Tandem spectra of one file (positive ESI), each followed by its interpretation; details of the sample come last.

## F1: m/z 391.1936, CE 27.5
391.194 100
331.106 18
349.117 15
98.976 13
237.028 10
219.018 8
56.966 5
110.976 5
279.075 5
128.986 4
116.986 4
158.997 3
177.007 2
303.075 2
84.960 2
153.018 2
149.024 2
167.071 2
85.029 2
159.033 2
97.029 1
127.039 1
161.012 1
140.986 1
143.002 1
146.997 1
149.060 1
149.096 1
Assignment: Low-mass fragments fit 167.071 C9H11O3+, 149.096 C10H13O+, 127.039 C6H7O3+, 97.029 C5H5O2+, 85.029 C4H5O2+.

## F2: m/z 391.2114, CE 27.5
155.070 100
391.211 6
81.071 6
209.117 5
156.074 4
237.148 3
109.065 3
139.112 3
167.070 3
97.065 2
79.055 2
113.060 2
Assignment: Best ion formula, uncertain: C22H31O6+. (p = 0.81).
Chance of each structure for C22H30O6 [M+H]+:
- Pregomisin, COc1cc(CC(C)C(C)Cc2cc(O)c(OC)c(OC)c2)cc(O)c1OC (16%)
- other (84%)

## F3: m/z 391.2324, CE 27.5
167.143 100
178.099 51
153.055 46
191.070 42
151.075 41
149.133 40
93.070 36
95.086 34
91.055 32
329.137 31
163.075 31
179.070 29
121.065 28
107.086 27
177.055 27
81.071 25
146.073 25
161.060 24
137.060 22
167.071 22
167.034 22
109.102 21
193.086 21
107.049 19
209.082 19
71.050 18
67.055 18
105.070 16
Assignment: Low-mass fragments fit 167.143 C11H19O+, 153.055 C8H9O3+, 149.133 C11H17+, 121.065 C8H9O+, 107.086 C8H11+, 95.086 C7H11+, 93.070 C7H9+, 91.055 C7H7+.

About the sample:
Source given for the study: Callistemon rigidus
MS platform: Q Exactive
Project: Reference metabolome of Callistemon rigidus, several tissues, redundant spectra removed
